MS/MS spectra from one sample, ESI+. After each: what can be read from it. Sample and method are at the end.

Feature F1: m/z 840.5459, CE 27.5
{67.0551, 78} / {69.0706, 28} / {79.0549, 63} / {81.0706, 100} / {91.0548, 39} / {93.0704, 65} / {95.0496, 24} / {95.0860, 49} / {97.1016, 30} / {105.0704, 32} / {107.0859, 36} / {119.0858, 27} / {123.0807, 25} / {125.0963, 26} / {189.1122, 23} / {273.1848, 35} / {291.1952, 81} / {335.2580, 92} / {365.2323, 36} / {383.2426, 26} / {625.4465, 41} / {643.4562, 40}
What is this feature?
Low-mass fragments fit 125.0963 C8H13O+, 119.0858 C9H11+, 107.0859 C8H11+, 97.1016 C7H13+, 95.0860 C7H11+. Formula: undetermined. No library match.

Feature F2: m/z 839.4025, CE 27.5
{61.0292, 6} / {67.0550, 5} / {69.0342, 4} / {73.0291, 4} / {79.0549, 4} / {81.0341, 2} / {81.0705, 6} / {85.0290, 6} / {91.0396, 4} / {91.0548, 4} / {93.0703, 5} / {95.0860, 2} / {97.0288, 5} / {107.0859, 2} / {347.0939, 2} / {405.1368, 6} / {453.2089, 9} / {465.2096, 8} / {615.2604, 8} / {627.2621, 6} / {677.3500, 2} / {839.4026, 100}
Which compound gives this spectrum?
Mass differences fit C6H10O5 to 677.3500. Best ion formula, uncertain: C40H64NaO17+. Confidence 0.59.

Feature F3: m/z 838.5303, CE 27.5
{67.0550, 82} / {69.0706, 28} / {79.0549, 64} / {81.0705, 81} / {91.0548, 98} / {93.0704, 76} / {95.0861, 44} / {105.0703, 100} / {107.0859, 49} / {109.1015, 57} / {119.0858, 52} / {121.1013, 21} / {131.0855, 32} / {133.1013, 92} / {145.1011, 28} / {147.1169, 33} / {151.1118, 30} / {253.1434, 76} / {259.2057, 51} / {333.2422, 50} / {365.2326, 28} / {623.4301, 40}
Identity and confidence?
Best ion formula, uncertain: C45H76NO13+. Confidence 0.56.

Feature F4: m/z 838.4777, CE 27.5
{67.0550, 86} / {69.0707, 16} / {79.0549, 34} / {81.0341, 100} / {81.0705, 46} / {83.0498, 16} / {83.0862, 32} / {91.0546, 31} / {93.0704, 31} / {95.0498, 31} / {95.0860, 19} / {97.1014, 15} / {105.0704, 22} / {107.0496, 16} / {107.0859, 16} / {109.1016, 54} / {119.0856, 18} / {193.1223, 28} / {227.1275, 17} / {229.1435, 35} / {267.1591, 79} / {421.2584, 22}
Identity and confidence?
Low-mass fragments fit 119.0856 C9H11+, 109.1016 C8H13+, 107.0859 C8H11+, 105.0704 C8H9+, 91.0546 C7H7+. Commonly read as 91.0546 (benzyl or tropylium), though other structures fit. Formula: undetermined. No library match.

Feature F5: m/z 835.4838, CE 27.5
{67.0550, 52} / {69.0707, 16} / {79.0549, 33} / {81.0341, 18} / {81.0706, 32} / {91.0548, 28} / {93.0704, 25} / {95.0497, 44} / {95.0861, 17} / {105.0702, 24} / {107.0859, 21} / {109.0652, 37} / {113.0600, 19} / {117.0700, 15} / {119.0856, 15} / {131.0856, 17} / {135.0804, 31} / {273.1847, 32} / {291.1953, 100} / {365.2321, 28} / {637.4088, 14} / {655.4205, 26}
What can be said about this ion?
Mass differences fit C6H12O6 to 655.4205. Low-mass fragments fit 135.0804 C9H11O+, 113.0600 C6H9O2+, 109.0652 C7H9O+, 107.0859 C8H11+, 105.0702 C8H9+. Formula: undetermined. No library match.

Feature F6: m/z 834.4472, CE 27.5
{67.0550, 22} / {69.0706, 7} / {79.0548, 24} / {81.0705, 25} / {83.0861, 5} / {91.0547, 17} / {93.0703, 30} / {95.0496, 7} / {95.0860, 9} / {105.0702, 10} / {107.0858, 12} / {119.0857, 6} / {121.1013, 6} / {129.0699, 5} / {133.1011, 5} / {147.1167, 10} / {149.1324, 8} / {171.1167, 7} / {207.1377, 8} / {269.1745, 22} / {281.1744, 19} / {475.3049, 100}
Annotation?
Ion C40H68NO17+, likely [M+NH4]+ of C40H64O17; structure open. Confidence 0.81.

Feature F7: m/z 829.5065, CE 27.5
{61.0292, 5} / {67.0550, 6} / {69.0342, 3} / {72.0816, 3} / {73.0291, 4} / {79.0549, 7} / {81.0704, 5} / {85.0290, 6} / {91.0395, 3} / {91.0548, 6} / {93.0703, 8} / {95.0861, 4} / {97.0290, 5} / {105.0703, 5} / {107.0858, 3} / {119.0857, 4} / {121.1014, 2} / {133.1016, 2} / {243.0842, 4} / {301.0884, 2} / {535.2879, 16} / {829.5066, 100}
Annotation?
Low-mass fragments fit 133.1016 C10H13+, 119.0857 C9H11+, 107.0858 C8H11+, 105.0703 C8H9+, 93.0703 C7H9+. Formula: undetermined. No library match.

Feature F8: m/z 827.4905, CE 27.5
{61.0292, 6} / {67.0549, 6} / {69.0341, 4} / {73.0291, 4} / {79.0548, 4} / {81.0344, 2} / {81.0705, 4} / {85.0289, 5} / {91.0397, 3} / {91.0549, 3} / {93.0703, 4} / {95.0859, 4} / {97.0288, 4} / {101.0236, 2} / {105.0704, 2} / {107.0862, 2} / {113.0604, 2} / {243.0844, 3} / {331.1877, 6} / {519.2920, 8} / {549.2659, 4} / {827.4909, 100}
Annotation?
Ion C45H72NaO12+, likely [M+Na]+ of C45H72O12; structure open. Confidence 0.77.

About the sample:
Source given for the study: Cheniella glauca
Instrument: Q Exactive
Study: Reference metabolome of Cheniella glauca, several tissues, redundant spectra removed
